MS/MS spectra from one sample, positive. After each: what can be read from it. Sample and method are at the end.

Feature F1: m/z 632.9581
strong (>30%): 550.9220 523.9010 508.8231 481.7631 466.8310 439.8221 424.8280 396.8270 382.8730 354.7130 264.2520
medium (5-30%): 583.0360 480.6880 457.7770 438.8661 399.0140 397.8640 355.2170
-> Reads as inorganic or metal-containing ion. Estimated probability 0.65. Eluted at 3007 s.

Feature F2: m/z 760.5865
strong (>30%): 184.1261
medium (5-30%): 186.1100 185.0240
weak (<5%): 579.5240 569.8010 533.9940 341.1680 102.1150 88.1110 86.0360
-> The ion is C42H83NO8P+. This scan alone may not settle the call. Eluted at 3007 s.

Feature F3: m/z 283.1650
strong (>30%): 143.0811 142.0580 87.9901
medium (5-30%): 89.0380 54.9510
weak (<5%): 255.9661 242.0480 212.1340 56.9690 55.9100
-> Best ion formula, uncertain: C14H23N2O4+. This scan alone may not settle the call. Estimated probability 0.73. Eluted at 3007 s.
Annotated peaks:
89.0380 = C7H5+ (C7H18N2O4 lost)
143.0811 = C6H11N2O2+ (C8H12O2 lost)
Chance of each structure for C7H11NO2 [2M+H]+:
24% 1-morpholin-4-ylprop-2-en-1-one, C=CC(=O)N1CCOCC1
76% other

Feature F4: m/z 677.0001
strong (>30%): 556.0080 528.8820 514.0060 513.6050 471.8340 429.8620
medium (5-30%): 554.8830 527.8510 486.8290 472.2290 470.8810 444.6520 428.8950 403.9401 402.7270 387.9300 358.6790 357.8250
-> Reads as inorganic or metal-containing ion. Estimated probability 0.65. Eluted at 3008 s.

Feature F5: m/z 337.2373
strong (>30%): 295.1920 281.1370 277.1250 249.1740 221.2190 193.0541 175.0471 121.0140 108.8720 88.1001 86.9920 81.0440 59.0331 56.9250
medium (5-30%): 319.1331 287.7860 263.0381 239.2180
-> Best ion formula, uncertain: C20H33O4+. Some main peaks are unassigned, so the spectrum may be mixed. Eluted at 3008 s.

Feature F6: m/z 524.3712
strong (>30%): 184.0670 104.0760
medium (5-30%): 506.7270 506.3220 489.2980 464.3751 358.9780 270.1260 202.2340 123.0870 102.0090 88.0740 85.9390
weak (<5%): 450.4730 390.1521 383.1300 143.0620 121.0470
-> The ion is C26H55NO7P+. Eluted at 3008 s.

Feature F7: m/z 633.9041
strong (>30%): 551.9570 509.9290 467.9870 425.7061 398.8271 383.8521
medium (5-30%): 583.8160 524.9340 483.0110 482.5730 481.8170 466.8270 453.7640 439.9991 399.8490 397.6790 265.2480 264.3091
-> Reads as inorganic or metal-containing ion. Estimated probability 0.65. Eluted at 3008 s.

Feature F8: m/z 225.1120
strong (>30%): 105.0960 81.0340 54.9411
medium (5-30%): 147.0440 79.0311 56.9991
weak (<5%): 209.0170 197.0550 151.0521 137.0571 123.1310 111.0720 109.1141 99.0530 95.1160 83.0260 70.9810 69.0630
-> The ion is C12H17O4+. This scan alone may not settle the call. Eluted at 3009 s.

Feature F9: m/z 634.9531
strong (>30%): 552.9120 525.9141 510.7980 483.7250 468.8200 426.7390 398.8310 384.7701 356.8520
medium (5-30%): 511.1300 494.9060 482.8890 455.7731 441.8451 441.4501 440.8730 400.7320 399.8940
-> Reads as inorganic or metal-containing ion. Estimated probability 0.65. Eluted at 3009 s.

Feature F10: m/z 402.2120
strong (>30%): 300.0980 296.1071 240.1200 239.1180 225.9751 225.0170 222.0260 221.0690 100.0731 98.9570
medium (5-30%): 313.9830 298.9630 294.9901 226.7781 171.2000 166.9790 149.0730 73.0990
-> Reads as siloxane background ion. This scan alone may not settle the call. Estimated probability 0.93. Eluted at 3009 s.

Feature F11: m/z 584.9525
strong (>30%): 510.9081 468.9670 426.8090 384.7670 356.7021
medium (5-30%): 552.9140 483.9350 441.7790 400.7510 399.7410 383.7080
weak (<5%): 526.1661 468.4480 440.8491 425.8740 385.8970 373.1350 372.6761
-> Reads as inorganic or metal-containing ion. Estimated probability 0.65. Eluted at 3009 s.

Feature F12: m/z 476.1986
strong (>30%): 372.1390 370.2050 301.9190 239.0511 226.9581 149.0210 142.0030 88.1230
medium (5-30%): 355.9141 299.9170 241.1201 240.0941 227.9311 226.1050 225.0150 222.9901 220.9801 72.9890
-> Formula: undetermined. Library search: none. Eluted at 3009 s.

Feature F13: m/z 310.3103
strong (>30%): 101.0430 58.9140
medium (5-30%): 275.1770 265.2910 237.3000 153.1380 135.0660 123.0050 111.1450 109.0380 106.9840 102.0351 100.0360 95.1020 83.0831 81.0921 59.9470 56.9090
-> Best ion formula, uncertain: C20H40NO+. Some main peaks are unassigned, so the spectrum may be mixed. Eluted at 3010 s.

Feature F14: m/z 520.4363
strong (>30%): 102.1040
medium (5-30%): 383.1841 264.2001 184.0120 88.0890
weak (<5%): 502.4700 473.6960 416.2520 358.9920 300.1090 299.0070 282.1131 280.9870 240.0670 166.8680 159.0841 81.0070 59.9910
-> Best ion formula, uncertain: C32H58NO4+. Estimated probability 0.54. Eluted at 3010 s.

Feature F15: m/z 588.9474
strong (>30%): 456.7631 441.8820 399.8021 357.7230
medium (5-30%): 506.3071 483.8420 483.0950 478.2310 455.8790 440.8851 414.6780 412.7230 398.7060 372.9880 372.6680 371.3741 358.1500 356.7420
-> Reads as inorganic or metal-containing ion. Estimated probability 0.65. Eluted at 3010 s.

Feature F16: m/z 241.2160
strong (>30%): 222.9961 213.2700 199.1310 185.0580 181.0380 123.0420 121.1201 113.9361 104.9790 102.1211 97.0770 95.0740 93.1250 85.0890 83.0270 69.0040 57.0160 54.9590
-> Best ion formula, uncertain: C15H29O2+. Some main peaks are unassigned, so the spectrum may be mixed. Eluted at 3010 s.

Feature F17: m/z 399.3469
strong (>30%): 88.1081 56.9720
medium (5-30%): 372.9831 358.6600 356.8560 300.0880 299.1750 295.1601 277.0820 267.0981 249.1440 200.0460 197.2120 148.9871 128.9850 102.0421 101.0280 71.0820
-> Best ion formula, uncertain: C24H47O4+. Some main peaks are unassigned, so the spectrum may be mixed. Eluted at 3010 s.

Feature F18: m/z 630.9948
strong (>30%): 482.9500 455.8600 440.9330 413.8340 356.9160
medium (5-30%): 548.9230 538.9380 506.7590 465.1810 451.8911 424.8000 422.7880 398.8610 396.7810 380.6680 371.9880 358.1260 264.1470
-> Reads as inorganic or metal-containing ion. Estimated probability 0.65. Eluted at 3010 s.

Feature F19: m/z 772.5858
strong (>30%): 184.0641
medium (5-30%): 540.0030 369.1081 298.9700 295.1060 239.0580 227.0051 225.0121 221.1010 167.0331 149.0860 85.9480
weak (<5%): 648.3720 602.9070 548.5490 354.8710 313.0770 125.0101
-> Best ion formula, uncertain: C43H83NO8P+. Class: Glycerophospholipids. Estimated probability 0.57. Eluted at 3010 s.
Annotated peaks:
167.0331 = C8H7O4+

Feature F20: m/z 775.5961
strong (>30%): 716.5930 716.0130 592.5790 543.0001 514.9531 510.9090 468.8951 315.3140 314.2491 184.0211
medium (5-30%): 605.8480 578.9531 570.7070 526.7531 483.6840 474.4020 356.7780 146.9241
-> Best ion formula, uncertain: C42H84N2O8P+. Some main peaks are unassigned, so the spectrum may be mixed. Eluted at 3010 s.

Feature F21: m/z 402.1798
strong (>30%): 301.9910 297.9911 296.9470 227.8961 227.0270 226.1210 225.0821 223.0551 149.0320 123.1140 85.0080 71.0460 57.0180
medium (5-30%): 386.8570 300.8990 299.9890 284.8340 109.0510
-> Formula: undetermined. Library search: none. Eluted at 3010 s.

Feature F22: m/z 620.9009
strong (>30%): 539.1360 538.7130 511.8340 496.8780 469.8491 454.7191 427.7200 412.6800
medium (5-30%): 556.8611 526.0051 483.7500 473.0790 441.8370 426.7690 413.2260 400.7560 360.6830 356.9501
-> Reads as inorganic or metal-containing ion. Estimated probability 0.65. Eluted at 3010 s.

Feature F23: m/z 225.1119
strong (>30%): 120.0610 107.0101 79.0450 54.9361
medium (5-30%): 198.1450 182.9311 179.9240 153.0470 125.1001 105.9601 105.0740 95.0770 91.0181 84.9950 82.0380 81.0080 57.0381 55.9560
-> The ion is C12H17O4+. This scan alone may not settle the call. Some main peaks are unassigned, so the spectrum may be mixed. Eluted at 3010 s.

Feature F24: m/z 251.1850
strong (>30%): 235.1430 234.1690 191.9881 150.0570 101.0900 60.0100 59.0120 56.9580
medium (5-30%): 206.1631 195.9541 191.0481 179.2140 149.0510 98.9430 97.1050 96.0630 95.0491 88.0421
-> Losses from the precursor: CH3NO to 206.1631. Formula: undetermined. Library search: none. Eluted at 3011 s.

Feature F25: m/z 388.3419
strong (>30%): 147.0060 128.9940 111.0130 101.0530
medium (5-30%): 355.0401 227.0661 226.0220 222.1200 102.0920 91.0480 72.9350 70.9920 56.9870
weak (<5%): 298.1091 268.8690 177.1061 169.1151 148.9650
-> Best ion formula, uncertain: C22H46NO4+. This scan alone may not settle the call. Some main peaks are unassigned, so the spectrum may be mixed. Eluted at 3011 s.

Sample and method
Source: Homo sapiens
Mass spectrometer: Orbitrap Eclipse
Sample: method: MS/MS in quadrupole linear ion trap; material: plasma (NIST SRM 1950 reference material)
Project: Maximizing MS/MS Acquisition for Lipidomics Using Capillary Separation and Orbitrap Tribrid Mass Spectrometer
